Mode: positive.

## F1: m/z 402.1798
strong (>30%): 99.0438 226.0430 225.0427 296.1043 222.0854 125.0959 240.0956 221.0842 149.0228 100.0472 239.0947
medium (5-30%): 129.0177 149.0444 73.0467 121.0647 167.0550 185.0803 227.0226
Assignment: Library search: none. No confident formula. By mass alone: 149.0444 C5H9O5+, 129.0177 C5H5O4+, 125.0959 C8H13O+, 121.0647 C8H9O+, 99.0438 C5H7O2+. Retention 14.7 min.

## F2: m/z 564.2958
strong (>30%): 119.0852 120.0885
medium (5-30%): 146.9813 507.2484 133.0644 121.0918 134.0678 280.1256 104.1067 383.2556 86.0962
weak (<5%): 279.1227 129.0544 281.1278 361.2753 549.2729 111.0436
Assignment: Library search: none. No confident formula. By mass alone: 119.0852 C9H11+, 104.1067 C5H14NO+, 86.0962 C5H12N+. Retention 14.9 min.

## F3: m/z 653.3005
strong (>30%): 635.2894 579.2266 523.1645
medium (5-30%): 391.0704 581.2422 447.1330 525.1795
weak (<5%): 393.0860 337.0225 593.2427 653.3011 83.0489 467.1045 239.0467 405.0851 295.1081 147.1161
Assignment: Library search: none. Ranked ion formulas (unconfirmed): C34H45N4O7S+ 0.21. Losses from the precursor: H2O to 635.2894. Retention 14.9 min.

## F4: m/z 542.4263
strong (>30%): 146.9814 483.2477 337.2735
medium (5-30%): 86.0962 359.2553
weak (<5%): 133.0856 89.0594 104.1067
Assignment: Best ion formula, uncertain: C27H60NO9+. This spectrum alone may not be enough to confirm it. Much of the strong signal is not assigned to this ion. Retention 15.0 min.

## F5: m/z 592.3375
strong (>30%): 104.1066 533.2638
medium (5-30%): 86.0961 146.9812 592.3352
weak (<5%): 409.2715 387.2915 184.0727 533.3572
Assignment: Tentatively the lipid LPC 22:5 (C30H52NO7P, [M+Na]+). Retention 15.6 min.
Peak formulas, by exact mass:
  592.3352: precursor
  533.2638: C27H43NaO7P+
  146.9812: C2H5NaO4P+
  104.1066: C5H14NO+
  86.0961: C5H12N+

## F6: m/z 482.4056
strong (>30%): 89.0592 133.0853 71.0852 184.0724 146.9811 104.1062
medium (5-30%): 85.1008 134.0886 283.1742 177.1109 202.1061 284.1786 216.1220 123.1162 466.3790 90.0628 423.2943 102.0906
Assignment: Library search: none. No confident formula. By mass alone: 133.0853 C6H13O3+, 123.1162 C9H15+, 104.1062 C5H14NO+, 102.0906 C5H12NO+, 89.0592 C4H9O2+, 85.1008 C6H13+, 71.0852 C5H11+. Retention 15.7 min.

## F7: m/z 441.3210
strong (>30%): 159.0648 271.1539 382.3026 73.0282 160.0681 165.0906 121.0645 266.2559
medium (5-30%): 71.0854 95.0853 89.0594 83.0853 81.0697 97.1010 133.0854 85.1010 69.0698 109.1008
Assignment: Ion C25H45O6+, likely [M+H]+ of C25H44O6; structure open. Class: Glycerolipids. Retention 15.7 min.
Peak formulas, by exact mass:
  271.1539: C14H23O5+
  165.0906: C10H13O2+
  159.0648: C7H11O4+
  121.0645: C8H9O+
  109.1008: C8H13+
  97.1010: C7H13+
  95.0853: C7H11+
  85.1010: C6H13+
  83.0853: C6H11+
  81.0697: C6H9+
  73.0282: C3H5O2+
  71.0854: C5H11+
  69.0698: C5H9+

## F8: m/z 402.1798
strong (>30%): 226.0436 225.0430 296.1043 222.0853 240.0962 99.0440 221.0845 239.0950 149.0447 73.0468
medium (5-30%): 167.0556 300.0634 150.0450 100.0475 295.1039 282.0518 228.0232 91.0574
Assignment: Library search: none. No confident formula. By mass alone: 167.0556 C6H7N4O2+, 99.0440 C5H7O2+. Retention 15.7 min.

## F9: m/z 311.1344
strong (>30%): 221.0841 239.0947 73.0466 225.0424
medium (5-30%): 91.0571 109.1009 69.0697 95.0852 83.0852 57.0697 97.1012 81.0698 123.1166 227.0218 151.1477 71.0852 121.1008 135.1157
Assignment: Likely metal adduct ion. Retention 15.7 min.

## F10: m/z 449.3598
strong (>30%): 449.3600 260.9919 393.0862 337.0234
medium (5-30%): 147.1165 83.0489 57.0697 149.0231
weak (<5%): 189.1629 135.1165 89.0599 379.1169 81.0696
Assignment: Composition C26H50NaO4+; not identified further. This ion alone may not settle the call. Much of the strong signal is not assigned to this ion. Retention 16.3 min.

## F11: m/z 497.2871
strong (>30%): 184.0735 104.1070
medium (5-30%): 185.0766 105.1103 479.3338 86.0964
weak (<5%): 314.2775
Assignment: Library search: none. No confident formula. By mass alone: 104.1070 C5H14NO+, 86.0964 C5H12N+. Retention 16.3 min.

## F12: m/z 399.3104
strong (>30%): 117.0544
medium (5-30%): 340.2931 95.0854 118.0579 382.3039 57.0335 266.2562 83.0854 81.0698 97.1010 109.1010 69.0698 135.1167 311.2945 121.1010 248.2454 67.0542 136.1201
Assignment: Best ion formula, uncertain: C23H43O5+. Retention 16.3 min.
Peak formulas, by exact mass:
  311.2945: C20H39O2+
  135.1167: C10H15+
  121.1010: C9H13+
  117.0544: C5H9O3+
  109.1010: C8H13+
  97.1010: C7H13+
  95.0854: C7H11+
  83.0854: C6H11+
  81.0698: C6H9+
  69.0698: C5H9+
  67.0542: C5H7+
  57.0335: C3H5O+

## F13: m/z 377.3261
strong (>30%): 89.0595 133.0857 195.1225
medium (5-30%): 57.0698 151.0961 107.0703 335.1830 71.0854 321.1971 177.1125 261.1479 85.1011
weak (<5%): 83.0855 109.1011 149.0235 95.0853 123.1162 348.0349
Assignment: Tentatively 2-[2-[2-(2-tridecoxyethoxy)ethoxy]ethoxy]ethanol, CCCCCCCCCCCCCOCCOCCOCCOCCO or a related isomer (C21H44O5, [M+H]+). Retention 16.5 min.
Chance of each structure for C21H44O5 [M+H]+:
  56% 2-[2-[2-(2-tridecoxyethoxy)ethoxy]ethoxy]ethanol, CCCCCCCCCCCCCOCCOCCOCCOCCO
  44% other
Peak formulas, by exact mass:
  195.1225: C8H19O5+
  151.0961: C6H15O4+
  123.1162: C9H15+
  109.1011: C8H13+
  107.0703: C4H11O3+
  95.0853: C7H11+
  85.1011: C6H13+
  83.0855: C6H11+
  71.0854: C5H11+
  57.0698: C4H9+

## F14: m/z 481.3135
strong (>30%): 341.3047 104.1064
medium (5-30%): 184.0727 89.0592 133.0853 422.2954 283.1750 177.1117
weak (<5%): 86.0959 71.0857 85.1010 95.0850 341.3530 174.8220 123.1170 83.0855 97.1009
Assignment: Best ion formula, uncertain: C25H46NaO7+. This spectrum alone may not be enough to confirm it. Retention 17.1 min.
Peak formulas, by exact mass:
  341.3047: C21H41O3+
  283.1750: C12H27O7+
  184.0727: C9H12O4+•
  85.1010: C6H13+
  71.0857: C5H11+

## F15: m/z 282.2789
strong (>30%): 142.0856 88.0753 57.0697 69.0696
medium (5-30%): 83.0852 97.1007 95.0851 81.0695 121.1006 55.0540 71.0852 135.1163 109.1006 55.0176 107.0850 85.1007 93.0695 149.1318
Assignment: Composition C18H36NO+; not identified further. This ion alone may not settle the call. Retention 17.7 min.
Peak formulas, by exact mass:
  149.1318: C11H17+
  135.1163: C10H15+
  121.1006: C9H13+
  109.1006: C8H13+
  107.0850: C8H11+
  97.1007: C7H13+
  95.0851: C7H11+
  93.0695: C7H9+
  88.0753: C4H10NO+
  85.1007: C6H13+
  83.0852: C6H11+
  81.0695: C6H9+
  71.0852: C5H11+
  69.0696: C5H9+
  57.0697: C4H9+
  55.0540: C4H7+
  55.0176: C3H3O+

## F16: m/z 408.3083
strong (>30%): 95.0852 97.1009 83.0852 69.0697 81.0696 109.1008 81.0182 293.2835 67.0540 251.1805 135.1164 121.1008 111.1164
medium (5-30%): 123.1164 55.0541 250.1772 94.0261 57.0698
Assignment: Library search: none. No confident formula. By mass alone: 135.1164 C10H15+, 123.1164 C9H15+, 121.1008 C9H13+, 111.1164 C8H15+, 109.1008 C8H13+, 97.1009 C7H13+, 95.0852 C7H11+, 83.0852 C6H11+, 81.0696 C6H9+, 69.0697 C5H9+, 67.0540 C5H7+, 57.0698 C4H9+, 55.0541 C4H7+. Retention 17.8 min.

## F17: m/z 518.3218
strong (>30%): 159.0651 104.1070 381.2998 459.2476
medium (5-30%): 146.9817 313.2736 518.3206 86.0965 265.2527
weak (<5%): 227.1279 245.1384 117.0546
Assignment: Likely the lipid LPC 16:0 (C24H50NO7P, [M+Na]+). Retention 17.8 min.
Peak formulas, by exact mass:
  518.3206: precursor
  459.2476: C21H41NaO7P+
  381.2998: C23H41O4+
  313.2736: C19H37O3+
  265.2527: C18H33O+
  227.1279: C12H19O4+
  159.0651: C7H11O4+
  146.9817: C2H5NaO4P+
  104.1070: C5H14NO+
  86.0965: C5H12N+

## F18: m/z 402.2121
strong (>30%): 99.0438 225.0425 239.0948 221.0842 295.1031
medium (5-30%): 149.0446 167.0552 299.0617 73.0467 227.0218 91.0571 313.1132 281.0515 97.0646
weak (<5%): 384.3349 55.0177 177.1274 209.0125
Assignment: Likely siloxane background ion. Retention 18.7 min.

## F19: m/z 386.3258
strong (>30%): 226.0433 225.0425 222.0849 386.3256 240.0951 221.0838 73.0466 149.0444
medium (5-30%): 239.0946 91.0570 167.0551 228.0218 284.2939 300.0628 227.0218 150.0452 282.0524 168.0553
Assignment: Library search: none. No confident formula. By mass alone: 168.0553 C10H6N3+, 149.0444 C5H9O5+. Retention 18.7 min.

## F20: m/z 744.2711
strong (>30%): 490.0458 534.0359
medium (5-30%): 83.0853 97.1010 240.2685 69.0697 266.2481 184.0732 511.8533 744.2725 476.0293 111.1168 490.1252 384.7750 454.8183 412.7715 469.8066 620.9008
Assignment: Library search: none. Ranked ion formulas (unconfirmed): C33H46NO18+ 0.51. The first would be C33H42O18 as [M+NH4]+. If C33H46NO18+: fragment formulas: 534.0359 C18H16NO18+, 490.0458 C17H16NO16+, 476.0293 C16H14NO16+, 240.2685 C16H34N+, 111.1168 C8H15+, 97.1010 C7H13+, 83.0853 C6H11+, 69.0697 C5H9+. Retention 19.4 min.

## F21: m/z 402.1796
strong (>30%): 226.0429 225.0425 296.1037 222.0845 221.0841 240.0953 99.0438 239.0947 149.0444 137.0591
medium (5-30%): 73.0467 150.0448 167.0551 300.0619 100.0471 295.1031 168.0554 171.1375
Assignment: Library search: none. No confident formula. By mass alone: 171.1375 C10H19O2+, 168.0554 C10H6N3+, 149.0444 C5H9O5+, 99.0438 C5H7O2+. Retention 19.5 min.

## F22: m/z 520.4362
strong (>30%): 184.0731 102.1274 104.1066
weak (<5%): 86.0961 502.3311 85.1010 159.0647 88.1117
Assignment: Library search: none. No confident formula. By mass alone: 104.1066 C5H14NO+, 102.1274 C6H16N+. Retention 20.8 min.

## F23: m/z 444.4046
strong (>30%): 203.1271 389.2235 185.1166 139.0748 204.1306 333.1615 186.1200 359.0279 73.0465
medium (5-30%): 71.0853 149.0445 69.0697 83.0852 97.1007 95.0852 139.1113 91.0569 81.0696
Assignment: Ion C26H54NO4+, likely [M+NH4]+ of C26H50O4; structure open. Class: Fatty Acyls. This scan alone may not settle the call. Retention 20.9 min.
Chance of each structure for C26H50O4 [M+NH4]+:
  20% bis (2ethylhexyl) sebacate, CCCCC(CC)COC(=O)CCCCCCCCC(=O)OCC(CC)CCCC
  8% Dioctyl sebacate, CCCCCCCCOC(=O)CCCCCCCCC(=O)OCCCCCCCC
  72% other
Peak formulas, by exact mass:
  203.1271: C10H19O4+
  185.1166: C10H17O3+
  139.1113: C9H15O+
  139.0748: C8H11O2+
  97.1007: C7H13+
  95.0852: C7H11+
  83.0852: C6H11+
  81.0696: C6H9+
  71.0853: C5H11+
  69.0697: C5H9+

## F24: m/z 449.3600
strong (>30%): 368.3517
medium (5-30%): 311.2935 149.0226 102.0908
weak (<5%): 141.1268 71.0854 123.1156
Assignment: Composition C26H50NaO4+; not identified further. This ion alone may not settle the call. Much of the strong signal is not assigned to this ion. Retention 20.9 min.

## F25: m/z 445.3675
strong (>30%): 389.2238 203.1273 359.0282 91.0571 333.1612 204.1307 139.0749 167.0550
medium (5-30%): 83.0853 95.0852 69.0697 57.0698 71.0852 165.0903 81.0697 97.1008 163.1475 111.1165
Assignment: Best ion formula, uncertain: C29H49O3+. This scan alone may not settle the call. Much of the strong signal is not assigned to this ion. Retention 21.0 min.

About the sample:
Organism or sample type: Homo sapiens
Mass spectrometer: Orbitrap Eclipse
Material: plasma (NIST SRM 1950 reference material)
Title: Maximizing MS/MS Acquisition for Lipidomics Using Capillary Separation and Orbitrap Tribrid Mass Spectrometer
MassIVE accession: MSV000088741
